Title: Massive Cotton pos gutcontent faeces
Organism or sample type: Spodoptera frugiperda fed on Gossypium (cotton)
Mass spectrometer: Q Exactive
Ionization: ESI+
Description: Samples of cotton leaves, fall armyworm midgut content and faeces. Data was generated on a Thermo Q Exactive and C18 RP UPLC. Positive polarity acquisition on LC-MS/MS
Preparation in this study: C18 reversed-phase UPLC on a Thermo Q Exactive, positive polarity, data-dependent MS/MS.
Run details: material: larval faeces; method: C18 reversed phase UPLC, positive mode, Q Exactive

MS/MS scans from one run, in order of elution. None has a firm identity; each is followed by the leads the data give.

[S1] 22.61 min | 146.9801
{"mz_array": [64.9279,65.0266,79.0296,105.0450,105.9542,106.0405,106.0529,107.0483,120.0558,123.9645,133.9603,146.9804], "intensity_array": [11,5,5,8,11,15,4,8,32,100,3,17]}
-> Probably not a sample metabolite as such: magnesium adduct ion, MgC2H4N2O2Cl+. Confidence 0.69.

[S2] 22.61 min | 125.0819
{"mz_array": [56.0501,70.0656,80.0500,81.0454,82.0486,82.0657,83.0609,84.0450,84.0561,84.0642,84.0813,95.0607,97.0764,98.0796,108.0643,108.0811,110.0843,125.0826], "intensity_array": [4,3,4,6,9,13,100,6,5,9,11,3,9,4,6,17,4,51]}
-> Formula candidates: C5H9N4+, score 0.50. If right, neutral C5H8N4, [M+H]+. Assuming C5H9N4+: main product ions: 84.0561 C3H6N3+, 83.0609 C4H7N2+, 81.0454 C4H5N2+, 56.0501 C3H6N+. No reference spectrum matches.

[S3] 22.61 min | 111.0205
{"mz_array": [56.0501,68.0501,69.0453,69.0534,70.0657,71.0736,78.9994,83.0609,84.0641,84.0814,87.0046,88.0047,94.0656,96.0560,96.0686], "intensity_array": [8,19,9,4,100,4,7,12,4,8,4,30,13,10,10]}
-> Formula: undetermined. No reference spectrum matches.

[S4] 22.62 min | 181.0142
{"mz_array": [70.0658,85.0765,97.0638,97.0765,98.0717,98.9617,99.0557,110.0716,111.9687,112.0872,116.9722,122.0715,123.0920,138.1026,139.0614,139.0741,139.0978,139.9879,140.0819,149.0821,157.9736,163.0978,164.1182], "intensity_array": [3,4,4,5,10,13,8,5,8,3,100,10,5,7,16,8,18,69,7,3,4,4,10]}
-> Probably not a sample metabolite as such: nickel adduct ion, NiC6H9N3+. Confidence 0.63.

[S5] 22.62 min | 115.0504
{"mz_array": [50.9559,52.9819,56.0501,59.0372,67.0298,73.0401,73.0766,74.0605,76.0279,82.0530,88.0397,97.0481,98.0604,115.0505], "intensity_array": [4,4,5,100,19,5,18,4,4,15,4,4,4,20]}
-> Formula candidates: C4H7N2O2+, score 0.66. If right, neutral C4H6N2O2, [M+H]+. Assuming C4H7N2O2+: main product ions: 88.0397 C3H6NO2+, 73.0401 C2H5N2O+, 67.0298 C3H3N2+, 56.0501 C3H6N+. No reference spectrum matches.

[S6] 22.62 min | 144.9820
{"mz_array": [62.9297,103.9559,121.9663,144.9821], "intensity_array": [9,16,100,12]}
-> Reads as inorganic or metal-containing ion. Confidence 0.80.

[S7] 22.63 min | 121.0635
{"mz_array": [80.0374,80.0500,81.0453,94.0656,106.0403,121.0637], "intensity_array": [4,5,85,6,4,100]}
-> Fragments with one fitting formula: 81.0453 C4H5N2+, 80.0500 C5H6N+. Formula: undetermined. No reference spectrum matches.

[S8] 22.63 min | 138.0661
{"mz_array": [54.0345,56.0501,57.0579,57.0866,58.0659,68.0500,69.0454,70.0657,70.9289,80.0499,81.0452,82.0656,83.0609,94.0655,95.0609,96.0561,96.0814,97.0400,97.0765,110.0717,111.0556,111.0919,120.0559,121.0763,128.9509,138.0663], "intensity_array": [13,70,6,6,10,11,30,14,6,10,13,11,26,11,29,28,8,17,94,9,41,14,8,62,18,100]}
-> Composition C6H8N3O+; not identified further. Confidence 1.00.
Annotated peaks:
138.0663 precursor
120.0559 C6H6N3+ (H2O lost)
111.0556 C5H7N2O+ (HCN lost)
110.0717 C5H8N3+ (CO lost)
97.0400 C4H5N2O+ (C2H3N lost)
96.0561 C4H6N3+ (C2H2O lost)
95.0609 C5H7N2+ (HNCO lost)
83.0609 C4H7N2+ (C2HNO lost)
82.0656 C5H8N+ (CN2O lost)
81.0452 C4H5N2+ (C2H3NO lost)
80.0499 C5H6N+ (CH2N2O lost)
70.0657 C4H8N+ (C2N2O lost)
69.0454 C3H5N2+ (C3H3NO lost)
68.0500 C4H6N+ (C2H2N2O lost)
56.0501 C3H6N+ (C3H2N2O lost)
54.0345 C3H4N+ (C3H4N2O lost)

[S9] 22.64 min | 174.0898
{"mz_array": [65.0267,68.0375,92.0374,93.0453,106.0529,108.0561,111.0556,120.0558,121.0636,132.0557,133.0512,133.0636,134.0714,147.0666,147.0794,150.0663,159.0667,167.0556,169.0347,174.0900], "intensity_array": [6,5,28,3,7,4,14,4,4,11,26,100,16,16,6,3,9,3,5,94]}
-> Fragments with one fitting formula: 134.0714 C7H8N3+, 133.0512 C6H5N4+, 132.0557 C7H6N3+. Formula: undetermined. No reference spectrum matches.

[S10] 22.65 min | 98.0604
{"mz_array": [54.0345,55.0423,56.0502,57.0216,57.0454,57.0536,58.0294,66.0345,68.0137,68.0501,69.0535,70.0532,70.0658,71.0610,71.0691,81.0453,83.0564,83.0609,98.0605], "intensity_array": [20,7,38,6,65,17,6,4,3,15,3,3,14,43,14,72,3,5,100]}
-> Mass differences fit CO to 70.0658, CH2O to 68.0501, C2H2O to 56.0502. Fragments with one fitting formula: 70.0658 C4H8N+, 68.0501 C4H6N+, 66.0345 C4H4N+, 58.0294 C2H4NO+, 57.0454 C2H5N2+, 56.0502 C3H6N+, 54.0345 C3H4N+. Possible markers: 70.0658 (proline immonium). Formula: undetermined. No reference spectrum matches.

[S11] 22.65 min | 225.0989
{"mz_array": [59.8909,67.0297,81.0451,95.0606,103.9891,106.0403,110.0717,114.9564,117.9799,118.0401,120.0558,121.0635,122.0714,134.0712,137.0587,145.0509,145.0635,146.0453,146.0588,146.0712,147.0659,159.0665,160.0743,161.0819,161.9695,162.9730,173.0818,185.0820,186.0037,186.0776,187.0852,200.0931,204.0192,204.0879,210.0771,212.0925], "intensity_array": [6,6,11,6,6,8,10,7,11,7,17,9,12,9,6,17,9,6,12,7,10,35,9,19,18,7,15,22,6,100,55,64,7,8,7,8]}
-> Composition C9H13N4O3+; not identified further. This scan alone may not settle the call. Some main peaks are unassigned, so the spectrum may be mixed.

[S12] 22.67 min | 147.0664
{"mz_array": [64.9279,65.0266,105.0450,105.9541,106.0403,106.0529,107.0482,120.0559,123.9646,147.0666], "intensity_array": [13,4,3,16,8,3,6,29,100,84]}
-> Composition C7H7N4+; not identified further. This scan alone may not settle the call.

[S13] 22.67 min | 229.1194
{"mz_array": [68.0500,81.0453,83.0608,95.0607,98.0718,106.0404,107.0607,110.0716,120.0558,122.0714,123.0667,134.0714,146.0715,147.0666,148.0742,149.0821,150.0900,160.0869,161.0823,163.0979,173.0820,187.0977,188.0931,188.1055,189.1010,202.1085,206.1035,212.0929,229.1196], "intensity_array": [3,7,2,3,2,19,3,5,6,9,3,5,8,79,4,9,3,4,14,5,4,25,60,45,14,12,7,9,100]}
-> Ion formula probably C11H13N6+. Confidence 0.57.
Annotated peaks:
229.1196 precursor
212.0929 C11H10N5+ (NH3 lost)
202.1085 C10H12N5+ (HCN lost)
189.1010 C9H11N5+•
188.1055 C10H12N4+•
188.0931 C9H10N5+ (C2H3N lost)
187.0977 C10H11N4+ (CH2N2 lost)
173.0820 C9H9N4+ (C2H4N2 lost)
163.0979 C8H11N4+ (C3H2N2 lost)
161.0823 C8H9N4+ (C3H4N2 lost)
160.0869 C9H10N3+ (C2H3N3 lost)
149.0821 C7H9N4+ (C4H4N2 lost)
147.0666 C7H7N4+ (C4H6N2 lost)
146.0715 C8H8N3+ (C3H5N3 lost)
134.0714 C7H8N3+ (C4H5N3 lost)
122.0714 C6H8N3+
120.0558 C6H6N3+
110.0716 C5H8N3+
107.0607 C6H7N2+
106.0404 C5H4N3+
81.0453 C4H5N2+

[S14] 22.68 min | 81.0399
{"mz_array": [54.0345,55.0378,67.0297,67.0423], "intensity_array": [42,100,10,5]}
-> Formula: undetermined. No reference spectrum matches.

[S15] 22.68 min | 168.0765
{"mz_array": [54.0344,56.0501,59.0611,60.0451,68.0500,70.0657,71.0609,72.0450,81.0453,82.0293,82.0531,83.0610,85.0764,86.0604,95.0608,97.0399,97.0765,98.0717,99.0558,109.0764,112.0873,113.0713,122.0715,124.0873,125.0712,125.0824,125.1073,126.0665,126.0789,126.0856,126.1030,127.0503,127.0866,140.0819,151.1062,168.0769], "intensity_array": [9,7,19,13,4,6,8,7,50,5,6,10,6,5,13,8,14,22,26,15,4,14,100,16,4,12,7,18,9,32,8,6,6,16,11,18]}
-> Likely formula C7H9N3O2 ([M+H]+, ion C7H10N3O2+). Confidence 0.74.
Annotated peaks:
168.0769 precursor
140.0819 C6H10N3O+ (CO lost)
127.0503 C5H7N2O2+ (C2H3N lost)
126.0665 C5H8N3O+ (C2H2O lost)
125.0712 C6H9N2O+ (HNCO lost)
124.0873 C6H10N3+ (CO2 lost)
122.0715 C6H8N3+ (CH2O2 lost)
113.0713 C5H9N2O+ (C2HNO lost)
112.0873 C5H10N3+ (C2O2 lost)
109.0764 C6H9N2+ (CHNO2 lost)
99.0558 C4H7N2O+ (C3H3NO lost)
98.0717 C4H8N3+ (C3H2O2 lost)
97.0765 C5H9N2+ (C2HNO2 lost)
97.0399 C4H5N2O+ (C3H5NO lost)
95.0608 C5H7N2+ (C2H3NO2 lost)
86.0604 C4H8NO+ (C3H2N2O lost)
85.0764 C4H9N2+ (C3HNO2 lost)
83.0610 C4H7N2+ (C3H3NO2 lost)
82.0293 C4H4NO+ (C3H6N2O lost)
81.0453 C4H5N2+ (C3H5NO2 lost)
72.0450 C3H6NO+ (C4H4N2O lost)
71.0609 C3H7N2+ (C4H3NO2 lost)
70.0657 C4H8N+ (C3H2N2O2 lost)
68.0500 C4H6N+
60.0451 C2H6NO+
59.0611 C2H7N2+
56.0501 C3H6N+
54.0344 C3H4N+
Ranked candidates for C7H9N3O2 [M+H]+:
17% 2-(4-amino-2-methylpyrimidin-5-yl)acetic acid, Cc1ncc(CC(=O)O)c(N)n1
5% Spinacine, O=C(O)C1Cc2[nH]cnc2CN1
78% none of these

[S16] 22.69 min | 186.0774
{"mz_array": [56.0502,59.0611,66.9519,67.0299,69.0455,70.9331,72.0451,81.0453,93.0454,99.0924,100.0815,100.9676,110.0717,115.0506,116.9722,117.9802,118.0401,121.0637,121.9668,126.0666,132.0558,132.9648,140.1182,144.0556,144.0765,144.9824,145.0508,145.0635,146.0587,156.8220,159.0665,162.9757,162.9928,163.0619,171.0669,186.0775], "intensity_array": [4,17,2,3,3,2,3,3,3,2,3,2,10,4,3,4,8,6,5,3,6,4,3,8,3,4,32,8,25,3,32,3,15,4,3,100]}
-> Ion formula probably C9H8N5+. The call may need more than this one scan. Confidence 0.81.
Annotated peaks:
186.0775 precursor
159.0665 C8H7N4+ (HCN lost)
146.0587 C7H6N4+•
145.0635 C8H7N3+•
145.0508 C7H5N4+ (C2H3N lost)
144.0556 C8H6N3+ (CH2N2 lost)
132.0558 C7H6N3+ (C2H2N2 lost)
118.0401 C6H4N3+ (C3H4N2 lost)
93.0454 C5H5N2+ (C4H3N3 lost)
81.0453 C4H5N2+
69.0455 C3H5N2+
67.0299 C3H3N2+
